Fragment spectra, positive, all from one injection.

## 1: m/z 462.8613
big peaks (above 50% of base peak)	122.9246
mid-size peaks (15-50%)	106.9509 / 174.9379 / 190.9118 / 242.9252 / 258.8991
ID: Reads as inorganic or metal-containing ion. Estimated probability 0.80. It comes off at 1.8 min.

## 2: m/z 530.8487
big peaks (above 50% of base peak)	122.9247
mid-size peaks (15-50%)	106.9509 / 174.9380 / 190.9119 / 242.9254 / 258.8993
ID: Reads as inorganic or metal-containing ion. Estimated probability 0.80. It comes off at 1.8 min.

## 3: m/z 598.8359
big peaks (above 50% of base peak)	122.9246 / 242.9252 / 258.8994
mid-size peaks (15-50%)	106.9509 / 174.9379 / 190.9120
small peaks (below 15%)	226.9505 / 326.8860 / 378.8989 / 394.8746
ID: Reads as inorganic or metal-containing ion. Estimated probability 0.80. It comes off at 1.8 min.

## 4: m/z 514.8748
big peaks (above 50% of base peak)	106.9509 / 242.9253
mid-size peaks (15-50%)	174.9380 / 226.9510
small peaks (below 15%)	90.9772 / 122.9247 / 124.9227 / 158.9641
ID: Reads as inorganic or metal-containing ion. Estimated probability 0.80. It comes off at 1.8 min.

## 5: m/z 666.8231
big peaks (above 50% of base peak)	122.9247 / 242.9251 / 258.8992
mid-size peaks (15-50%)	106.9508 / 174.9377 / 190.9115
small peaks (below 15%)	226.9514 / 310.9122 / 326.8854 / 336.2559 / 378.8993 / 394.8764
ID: Reads as inorganic or metal-containing ion. Estimated probability 0.80. It comes off at 1.8 min.

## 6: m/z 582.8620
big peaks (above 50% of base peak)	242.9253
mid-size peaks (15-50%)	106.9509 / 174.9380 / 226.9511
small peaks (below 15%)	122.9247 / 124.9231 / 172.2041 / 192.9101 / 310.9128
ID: Reads as inorganic or metal-containing ion. Estimated probability 0.80. It comes off at 1.8 min.

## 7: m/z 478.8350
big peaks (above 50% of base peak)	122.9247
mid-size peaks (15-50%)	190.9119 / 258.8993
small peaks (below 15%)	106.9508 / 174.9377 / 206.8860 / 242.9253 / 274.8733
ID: Reads as inorganic or metal-containing ion. Estimated probability 0.80. It comes off at 1.8 min.

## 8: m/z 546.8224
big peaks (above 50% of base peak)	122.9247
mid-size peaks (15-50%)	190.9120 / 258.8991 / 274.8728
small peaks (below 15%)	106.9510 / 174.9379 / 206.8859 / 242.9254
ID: Reads as inorganic or metal-containing ion. Estimated probability 0.80. It comes off at 1.8 min.

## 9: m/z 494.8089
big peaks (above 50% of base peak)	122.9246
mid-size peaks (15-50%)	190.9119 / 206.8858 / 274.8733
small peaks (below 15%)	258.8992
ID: Reads as inorganic or metal-containing ion. Estimated probability 0.80. It comes off at 1.8 min.

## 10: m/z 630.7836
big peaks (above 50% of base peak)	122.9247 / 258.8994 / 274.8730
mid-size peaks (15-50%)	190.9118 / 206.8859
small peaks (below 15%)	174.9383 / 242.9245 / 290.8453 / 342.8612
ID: Reads as inorganic or metal-containing ion. Estimated probability 0.80. It comes off at 1.8 min.

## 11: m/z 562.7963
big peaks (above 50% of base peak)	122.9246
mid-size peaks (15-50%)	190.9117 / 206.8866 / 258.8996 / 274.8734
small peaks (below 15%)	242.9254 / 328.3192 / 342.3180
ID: Reads as inorganic or metal-containing ion. Estimated probability 0.80. It comes off at 1.8 min.

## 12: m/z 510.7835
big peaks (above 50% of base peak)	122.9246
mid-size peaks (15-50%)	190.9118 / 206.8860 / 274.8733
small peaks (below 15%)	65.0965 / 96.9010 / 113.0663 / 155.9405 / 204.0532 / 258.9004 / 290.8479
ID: Reads as inorganic or metal-containing ion. Estimated probability 0.80. It comes off at 1.8 min.

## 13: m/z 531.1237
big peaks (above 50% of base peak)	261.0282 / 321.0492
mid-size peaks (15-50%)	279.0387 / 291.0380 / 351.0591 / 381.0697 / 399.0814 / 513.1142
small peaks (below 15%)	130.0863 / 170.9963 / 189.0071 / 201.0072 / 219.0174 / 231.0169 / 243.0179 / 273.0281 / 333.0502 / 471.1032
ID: Formula candidates: C16H29N4O12P2+ 0.28. Precursor loses H2O to 513.1142, C5H8O4 to 399.0814, C6H12O6 to 351.0591. It comes off at 1.9 min.

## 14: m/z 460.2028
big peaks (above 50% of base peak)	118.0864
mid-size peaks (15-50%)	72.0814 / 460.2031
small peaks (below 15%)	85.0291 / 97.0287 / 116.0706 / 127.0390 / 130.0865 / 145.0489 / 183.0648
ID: Formula candidates: C17H34NO13+ 0.80. Small ions: 118.0864 C5H12NO2+, 72.0814 C4H10N+. It comes off at 1.9 min.

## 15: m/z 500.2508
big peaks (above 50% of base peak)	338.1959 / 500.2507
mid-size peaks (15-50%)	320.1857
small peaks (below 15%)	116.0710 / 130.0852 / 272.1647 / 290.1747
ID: Likely formula C24H37NO10 ([M+H]+, ion C24H38NO10+). Estimated probability 0.79. It comes off at 1.9 min.
Assigned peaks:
  500.2507 precursor
  338.1959 C18H28NO5+
  320.1857 C18H26NO4+
  290.1747 C17H24NO3+
  272.1647 C17H22NO2+
  116.0710 C5H10NO2+

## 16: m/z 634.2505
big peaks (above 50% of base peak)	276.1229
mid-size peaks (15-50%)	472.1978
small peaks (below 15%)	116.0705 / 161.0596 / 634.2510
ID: Ion formula probably C31H40NO13+. A better scan would help confirm this. Estimated probability 0.72. It comes off at 1.9 min.
Assigned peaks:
  634.2510 precursor
  472.1978 C25H30NO8+
  276.1229 C15H18NO4+

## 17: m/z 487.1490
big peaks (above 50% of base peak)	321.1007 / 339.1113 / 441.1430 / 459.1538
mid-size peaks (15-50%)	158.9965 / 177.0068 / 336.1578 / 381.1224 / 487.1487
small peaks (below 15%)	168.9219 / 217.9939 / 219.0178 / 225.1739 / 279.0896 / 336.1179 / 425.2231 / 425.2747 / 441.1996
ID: Formula candidates: C19H27N4O9S+ 0.15. Precursor loses CO to 459.1538, CH2O2 to 441.1430. It comes off at 3.0 min.

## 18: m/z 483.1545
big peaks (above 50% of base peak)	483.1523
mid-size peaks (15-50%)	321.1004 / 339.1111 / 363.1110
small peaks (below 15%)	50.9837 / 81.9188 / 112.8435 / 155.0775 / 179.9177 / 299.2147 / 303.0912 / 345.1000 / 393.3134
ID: Formula candidates: C20H27N4O8S+ 0.10. Precursor loses C6H10O5 to 321.1004, C6H12O6 to 303.0912. It comes off at 3.4 min.

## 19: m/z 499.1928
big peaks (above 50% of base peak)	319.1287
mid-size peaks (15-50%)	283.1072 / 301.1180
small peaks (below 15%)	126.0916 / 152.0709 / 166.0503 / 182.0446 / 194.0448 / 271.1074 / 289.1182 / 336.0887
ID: Likely formula C22H30N2O11 ([M+H]+, ion C22H31N2O11+). Estimated probability 0.86. It comes off at 3.4 min.
Assigned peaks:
  319.1287 C16H19N2O5+
  301.1180 C16H17N2O4+
  289.1182 C15H17N2O4+
  271.1074 C15H15N2O3+
  194.0448 C9H8NO4+
  182.0446 C8H8NO4+
  166.0503 C8H8NO3+
  152.0709 C8H10NO2+
  126.0916 C7H12NO+

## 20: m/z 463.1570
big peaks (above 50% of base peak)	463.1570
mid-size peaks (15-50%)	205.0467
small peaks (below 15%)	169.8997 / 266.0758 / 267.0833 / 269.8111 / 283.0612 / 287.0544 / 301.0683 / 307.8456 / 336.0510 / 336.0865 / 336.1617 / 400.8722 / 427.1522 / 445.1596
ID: Tentatively COc1cc(C(O)C(CO)Oc2c(OC)cc(C(O)C(O)CO)cc2OC)ccc1O (C21H28O10, [M+Na]+). A better scan would help confirm this. Estimated probability 0.58. It comes off at 3.6 min.
Assigned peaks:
  463.1570 precursor
  301.0683 C14H14NaO6+
  287.0544 C13H12NaO6+
  267.0833 C11H16NaO6+
  266.0758 C11H15NaO6+•
  205.0467 C9H10NaO4+
Ranked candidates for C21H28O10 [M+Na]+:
  COc1cc(C(O)C(CO)Oc2c(OC)cc(C(O)C(O)CO)cc2OC)ccc1O: 58%
  none of these: 42%

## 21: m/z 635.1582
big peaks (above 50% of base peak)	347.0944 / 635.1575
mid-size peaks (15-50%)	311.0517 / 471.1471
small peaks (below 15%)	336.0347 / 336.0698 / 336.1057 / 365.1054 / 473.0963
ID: Likely formula C27H32O16 ([M+Na]+, ion C27H32NaO16+). Estimated probability 0.85. It comes off at 3.7 min.
Assigned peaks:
  635.1575 precursor
  471.1471 C19H28NaO12+
  365.1054 C12H22NaO11+
  347.0944 C12H20NaO10+
  311.0517 C15H12NaO6+

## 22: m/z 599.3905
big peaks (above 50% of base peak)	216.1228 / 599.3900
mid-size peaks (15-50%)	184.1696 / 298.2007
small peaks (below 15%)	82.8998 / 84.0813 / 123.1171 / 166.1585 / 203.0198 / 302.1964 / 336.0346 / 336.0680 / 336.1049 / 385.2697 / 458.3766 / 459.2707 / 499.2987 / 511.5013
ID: Formula candidates: C31H55N2O9+ 0.18. Small ions: 166.1585 C11H20N+, 123.1171 C9H15+, 84.0813 C5H10N+. It comes off at 3.7 min.

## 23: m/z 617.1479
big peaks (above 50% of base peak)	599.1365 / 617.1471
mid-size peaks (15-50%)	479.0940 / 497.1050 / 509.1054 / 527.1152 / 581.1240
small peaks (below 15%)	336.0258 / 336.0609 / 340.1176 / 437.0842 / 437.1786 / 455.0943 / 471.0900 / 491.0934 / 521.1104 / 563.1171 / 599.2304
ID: Likely Vicenin 2, O=c1cc(-c2ccc(O)cc2)oc2c(C3OC(CO)C(O)C(O)C3O)c(O)c(C3OC(CO)C(O)C(O)C3O)c(O)c12 (C27H30O15, [M+Na]+). Estimated probability 0.80. It comes off at 3.8 min.
Assigned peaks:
  617.1471 precursor
  599.1365 C27H28NaO14+
  527.1152 C24H24NaO12+
  521.1104 C27H21O11+
  509.1054 C24H22NaO11+
  497.1050 C23H22NaO11+
  479.0940 C23H20NaO10+
  471.0900 C21H20NaO11+
  455.0943 C21H20NaO10+
  437.0842 C21H18NaO9+
Ranked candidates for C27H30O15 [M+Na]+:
  Vicenin 2, O=c1cc(-c2ccc(O)cc2)oc2c(C3OC(CO)C(O)C(O)C3O)c(O)c(C3OC(CO)C(O)C(O)C3O)c(O)c12: 80%
  O=c1c(-c2ccc(O)cc2)coc2c(C3OC(CO)C(O)C(O)C3O)c(O)c(C3OC(CO)C(O)C(O)C3O)c(O)c12: 4%
  none of these: 16%

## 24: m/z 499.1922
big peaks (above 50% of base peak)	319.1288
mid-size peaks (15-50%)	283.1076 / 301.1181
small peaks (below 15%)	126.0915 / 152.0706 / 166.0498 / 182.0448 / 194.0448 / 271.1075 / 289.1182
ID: Likely formula C22H30N2O11 ([M+H]+, ion C22H31N2O11+). Estimated probability 0.86. It comes off at 3.9 min.
Assigned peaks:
  319.1288 C16H19N2O5+
  301.1181 C16H17N2O4+
  289.1182 C15H17N2O4+
  271.1075 C15H15N2O3+
  194.0448 C9H8NO4+
  182.0448 C8H8NO4+
  166.0498 C8H8NO3+
  152.0706 C8H10NO2+
  126.0915 C7H12NO+

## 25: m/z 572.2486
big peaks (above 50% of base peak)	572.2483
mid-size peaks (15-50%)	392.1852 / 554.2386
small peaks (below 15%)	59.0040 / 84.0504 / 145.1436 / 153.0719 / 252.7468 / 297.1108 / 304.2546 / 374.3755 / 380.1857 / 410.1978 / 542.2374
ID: Likely formula C30H37NO10 ([M+H]+, ion C30H38NO10+). Estimated probability 0.87. It comes off at 4.0 min.
Assigned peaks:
  572.2483 precursor
  554.2386 C30H36NO9+
  542.2374 C29H36NO9+
  410.1978 C24H28NO5+
  392.1852 C24H26NO4+
  380.1857 C23H26NO4+

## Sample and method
Sample origin: Senna hebecarpa
Acquired on: Orbitrap Fusion
Sample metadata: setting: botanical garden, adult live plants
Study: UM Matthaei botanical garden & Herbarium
